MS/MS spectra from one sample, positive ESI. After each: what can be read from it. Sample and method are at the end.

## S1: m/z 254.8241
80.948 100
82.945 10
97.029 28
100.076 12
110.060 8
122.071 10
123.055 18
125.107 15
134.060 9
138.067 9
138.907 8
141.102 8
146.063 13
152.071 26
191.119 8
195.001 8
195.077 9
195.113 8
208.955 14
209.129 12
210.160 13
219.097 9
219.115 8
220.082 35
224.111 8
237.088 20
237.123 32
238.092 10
Reads as inorganic or metal-containing ion. This scan alone may not settle the call. Retention 0.7 min.

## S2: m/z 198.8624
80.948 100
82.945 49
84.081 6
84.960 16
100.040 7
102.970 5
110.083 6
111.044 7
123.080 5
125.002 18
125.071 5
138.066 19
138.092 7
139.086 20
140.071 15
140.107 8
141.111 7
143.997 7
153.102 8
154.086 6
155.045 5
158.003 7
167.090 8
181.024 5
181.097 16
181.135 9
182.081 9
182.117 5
Reads as inorganic or metal-containing ion. This scan alone may not settle the call. Retention 0.7 min.

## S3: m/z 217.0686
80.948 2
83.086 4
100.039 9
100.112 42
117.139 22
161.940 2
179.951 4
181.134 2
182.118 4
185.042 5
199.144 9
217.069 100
Reads as inorganic or metal-containing ion. This scan alone may not settle the call. Retention 0.7 min.

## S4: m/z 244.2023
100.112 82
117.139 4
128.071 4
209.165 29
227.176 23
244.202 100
Tentatively N'-(6-aminohexyl)hexanediamide, NCCCCCCNC(=O)CCCCC(N)=O (C12H25N3O2, [M+H]+). Retention 0.7 min.
Assigned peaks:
  100.112 C6H14N+
  117.139 C6H17N2+
  128.071 C6H10NO2+
  209.165 C12H21N2O+ (H2O + NH3 lost)
  227.176 C12H23N2O2+ (NH3 lost)
  244.202 C12H26N3O2+ (precursor)
Ranked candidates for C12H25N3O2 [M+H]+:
  N'-(6-aminohexyl)hexanediamide, NCCCCCCNC(=O)CCCCC(N)=O 0.52
  none of these 0.48

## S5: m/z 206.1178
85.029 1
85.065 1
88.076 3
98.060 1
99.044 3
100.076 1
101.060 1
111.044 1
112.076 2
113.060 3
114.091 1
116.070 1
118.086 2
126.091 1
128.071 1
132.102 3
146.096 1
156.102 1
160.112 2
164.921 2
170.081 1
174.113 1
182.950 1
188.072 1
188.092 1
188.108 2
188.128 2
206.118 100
Best ion formula, uncertain: C12H16NO2+. This scan alone may not settle the call. Retention 0.7 min.
Assigned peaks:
  85.029 C4H5O2+
  85.065 C5H9O+
  88.076 C4H10NO+
  98.060 C5H8NO+
  99.044 C5H7O2+
  100.076 C5H10NO+
  101.060 C5H9O2+
  111.044 C6H7O2+ (C6H9N lost)
  112.076 C6H10NO+ (C6H6O lost)
  113.060 C6H9O2+ (C6H7N lost)
  114.091 C6H12NO+ (C6H4O lost)
  116.070 C5H10NO2+ (C7H6 lost)
  118.086 C5H12NO2+ (C7H4 lost)
  126.091 C7H12NO+ (C5H4O lost)
  128.071 C6H10NO2+ (C6H6 lost)
  146.096 C10H12N+ (C2H4O2 lost)
  156.102 C8H14NO2+ (C4H2 lost)
  160.112 C11H14N+ (CH2O2 lost)
  188.108 C12H14NO+ (H2O lost)
  206.118 C12H16NO2+ (precursor)

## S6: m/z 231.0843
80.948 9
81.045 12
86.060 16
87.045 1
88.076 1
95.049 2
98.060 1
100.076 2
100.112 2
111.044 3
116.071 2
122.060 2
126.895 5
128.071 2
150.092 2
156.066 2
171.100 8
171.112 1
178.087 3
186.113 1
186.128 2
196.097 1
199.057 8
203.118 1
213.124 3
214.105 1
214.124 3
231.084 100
Best ion formula, uncertain: C8H16NaO6+. The call may need more than this one scan. Retention 0.7 min.

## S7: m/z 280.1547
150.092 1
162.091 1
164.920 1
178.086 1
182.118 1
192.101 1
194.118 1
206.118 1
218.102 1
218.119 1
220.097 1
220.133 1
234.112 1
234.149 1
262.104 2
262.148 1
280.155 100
The ion is C15H22NO4+. Retention 0.7 min.
Assigned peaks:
  150.092 C9H12NO+
  162.091 C10H12NO+
  178.086 C10H12NO2+
  182.118 C10H16NO2+ (C5H6O2 lost)
  192.101 C11H14NO2+ (C4H8O2 lost)
  194.118 C11H16NO2+ (C4H6O2 lost)
  206.118 C12H16NO2+ (C3H6O2 lost)
  220.097 C12H14NO3+ (C3H8O lost)
  220.133 C13H18NO2+ (C2H4O2 lost)
  234.112 C13H16NO3+ (C2H6O lost)
  234.149 C14H20NO2+ (CH2O2 lost)
  280.155 C15H22NO4+ (precursor)

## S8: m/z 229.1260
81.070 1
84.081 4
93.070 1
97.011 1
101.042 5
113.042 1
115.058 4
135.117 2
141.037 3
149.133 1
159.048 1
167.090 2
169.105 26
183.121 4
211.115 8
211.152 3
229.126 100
Mass differences fit H2O to 211.115, CH2O2 to 183.121, C2H4O2 to 169.105. By mass alone: 135.117 C10H15+. Formula: undetermined. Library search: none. Retention 0.7 min.

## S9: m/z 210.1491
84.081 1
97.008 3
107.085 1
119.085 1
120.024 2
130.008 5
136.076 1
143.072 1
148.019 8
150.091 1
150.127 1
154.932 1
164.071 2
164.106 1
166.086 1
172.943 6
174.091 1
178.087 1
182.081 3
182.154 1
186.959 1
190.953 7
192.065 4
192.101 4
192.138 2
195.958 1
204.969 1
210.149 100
Best ion formula, uncertain: C12H20NO2+. Retention 0.8 min.

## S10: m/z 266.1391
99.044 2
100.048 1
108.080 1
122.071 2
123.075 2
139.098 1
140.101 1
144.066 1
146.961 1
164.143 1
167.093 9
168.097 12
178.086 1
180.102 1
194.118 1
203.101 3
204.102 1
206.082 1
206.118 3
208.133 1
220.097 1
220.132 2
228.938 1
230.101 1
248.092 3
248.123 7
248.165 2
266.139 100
Best ion formula, uncertain: C14H20NO4+. This ion alone may not settle the call. Retention 0.8 min.

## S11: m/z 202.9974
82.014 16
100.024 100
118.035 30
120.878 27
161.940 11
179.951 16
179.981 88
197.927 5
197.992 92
Probably not a sample metabolite as such: magnesium adduct ion, MgC4H7N2O4S+. Retention 0.8 min.

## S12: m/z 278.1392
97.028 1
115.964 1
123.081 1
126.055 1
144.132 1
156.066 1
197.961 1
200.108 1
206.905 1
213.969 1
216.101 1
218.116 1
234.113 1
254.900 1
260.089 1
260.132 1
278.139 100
The ion is C15H20NO4+. This scan alone may not settle the call. Retention 0.8 min.

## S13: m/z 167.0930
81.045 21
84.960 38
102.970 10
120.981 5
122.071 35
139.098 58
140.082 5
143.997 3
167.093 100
Tentatively 4-amino-5-formamidomethyl-2-methylpyrimidine, Cc1ncc(CNC=O)c(N)n1 (C7H10N4O, [M+H]+). Retention 0.8 min.
Assigned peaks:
  81.045 C4H5N2+ (C3H6N2O lost)
  122.071 C6H8N3+ (CH3NO lost)
  139.098 C6H11N4+ (CO lost)
  140.082 C6H10N3O+ (HCN lost)
  167.093 C7H11N4O+ (precursor)
Ranked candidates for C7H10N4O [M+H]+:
  4-amino-5-formamidomethyl-2-methylpyrimidine, Cc1ncc(CNC=O)c(N)n1 0.64
  none of these 0.36

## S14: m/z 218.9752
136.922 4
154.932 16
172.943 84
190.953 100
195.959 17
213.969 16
Reads as inorganic or metal-containing ion. Retention 0.8 min.

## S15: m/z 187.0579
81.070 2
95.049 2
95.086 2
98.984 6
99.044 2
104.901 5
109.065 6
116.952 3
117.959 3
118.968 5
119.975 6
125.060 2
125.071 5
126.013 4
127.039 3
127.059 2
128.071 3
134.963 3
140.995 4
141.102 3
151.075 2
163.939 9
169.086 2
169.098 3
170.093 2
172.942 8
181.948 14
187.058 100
Best ion formula, uncertain: C6H12NaO5+. This scan alone may not settle the call. Retention 0.8 min.

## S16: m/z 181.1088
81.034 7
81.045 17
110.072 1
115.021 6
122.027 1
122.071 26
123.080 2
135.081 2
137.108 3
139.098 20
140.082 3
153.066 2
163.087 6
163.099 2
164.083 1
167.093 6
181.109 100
Tentatively N-[(4-amino-2-methylpyrimidin-5-yl)methyl]acetamide, CC(=O)NCc1cnc(C)nc1N (C8H12N4O, [M+H]+). Retention 0.9 min.
Assigned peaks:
  81.034 C5H5O+
  81.045 C4H5N2+
  110.072 C5H8N3+ (C3H5NO lost)
  122.071 C6H8N3+ (C2H5NO lost)
  139.098 C6H11N4+ (C2H2O lost)
  140.082 C6H10N3O+ (C2H3N lost)
  163.099 C8H11N4+ (H2O lost)
  164.083 C8H10N3O+ (NH3 lost)
  167.093 C7H11N4O+ (CH2 lost)
  181.109 C8H13N4O+ (precursor)
Ranked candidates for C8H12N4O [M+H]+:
  N-[(4-amino-2-methylpyrimidin-5-yl)methyl]acetamide, CC(=O)NCc1cnc(C)nc1N 0.62
  none of these 0.38

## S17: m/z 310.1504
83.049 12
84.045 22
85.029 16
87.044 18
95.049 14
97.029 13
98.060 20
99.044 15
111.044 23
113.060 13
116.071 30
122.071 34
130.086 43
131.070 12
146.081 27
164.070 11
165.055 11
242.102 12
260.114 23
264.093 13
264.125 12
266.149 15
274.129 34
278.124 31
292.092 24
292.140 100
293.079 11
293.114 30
Likely formula C12H23NO8 ([M+H]+, ion C12H24NO8+). Retention 0.9 min.
Assigned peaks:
  83.049 C5H7O+
  84.045 C4H6NO+
  85.029 C4H5O2+
  87.044 C4H7O2+
  95.049 C6H7O+
  97.029 C5H5O2+
  98.060 C5H8NO+
  99.044 C5H7O2+
  111.044 C6H7O2+
  113.060 C6H9O2+
  116.071 C5H10NO2+
  130.086 C6H12NO2+
  131.070 C6H11O3+
  146.081 C6H12NO3+
  164.070 C9H10NO2+
  165.055 C9H9O3+
  242.102 C11H16NO5+ (CH8O3 lost)
  260.114 C11H18NO6+ (CH6O2 lost)
  274.129 C12H20NO6+ (2 H2O lost)
  278.124 C11H20NO7+ (CH4O lost)

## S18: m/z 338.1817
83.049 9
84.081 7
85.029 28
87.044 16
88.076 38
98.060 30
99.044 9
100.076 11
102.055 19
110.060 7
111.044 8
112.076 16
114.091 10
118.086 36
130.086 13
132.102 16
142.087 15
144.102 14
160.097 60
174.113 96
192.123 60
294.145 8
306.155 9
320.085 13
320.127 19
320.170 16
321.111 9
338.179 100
Mass differences fit H2O to 320.170, C6H10O4 to 192.123. Ranked ion formulas (unconfirmed): C14H28NO8+ (score 0.80, explains 92%). Under C14H28NO8+: main product ions: 320.170 C14H26NO7+, 306.155 C13H24NO7+, 192.123 C8H18NO4+, 174.113 C8H16NO3+, 160.097 C7H14NO3+, 144.102 C7H14NO2+, 142.087 C7H12NO2+, 132.102 C6H14NO2+, 130.086 C6H12NO2+, 118.086 C5H12NO2+, 114.091 C6H12NO+, 112.076 C6H10NO+, 111.044 C6H7O2+, 110.060 C6H8NO+, 102.055 C4H8NO2+, 100.076 C5H10NO+, 99.044 C5H7O2+, 98.060 C5H8NO+, 88.076 C4H10NO+, 87.044 C4H7O2+, 85.029 C4H5O2+, 84.081 C5H10N+, 83.049 C5H7O+. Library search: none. Retention 0.9 min.

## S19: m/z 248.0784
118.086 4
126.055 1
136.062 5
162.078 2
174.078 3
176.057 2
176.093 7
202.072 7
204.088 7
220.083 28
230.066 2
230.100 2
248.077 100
Tentatively 2-(7H-purin-6-ylamino)pentanedioic acid, O=C(O)CCC(Nc1ncnc2nc[nH]c12)C(=O)O (C10H11N5O4, [M+H-H2O]+). Retention 0.9 min.
Assigned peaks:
  126.055 C6H8NO2+
  136.062 C5H6N5+
  162.078 C7H8N5+ (C3H2O3 lost)
  174.078 C8H8N5+ (C2H2O3 lost)
  176.057 C7H6N5O+ (C3H4O2 lost)
  176.093 C8H10N5+ (C2O3 lost)
  202.072 C9H8N5O+ (CH2O2 lost)
  204.088 C9H10N5O+ (CO2 lost)
  220.083 C9H10N5O2+ (CO lost)
  248.077 C10H10N5O3+ (precursor)
Ranked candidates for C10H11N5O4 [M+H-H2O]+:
  2-(7H-purin-6-ylamino)pentanedioic acid, O=C(O)CCC(Nc1ncnc2nc[nH]c12)C(=O)O 0.53
  none of these 0.47

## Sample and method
Source given for the study: environmental samples
MS platform: Q Exactive
Material: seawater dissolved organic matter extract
Setting: dark incubation experiment
Extract: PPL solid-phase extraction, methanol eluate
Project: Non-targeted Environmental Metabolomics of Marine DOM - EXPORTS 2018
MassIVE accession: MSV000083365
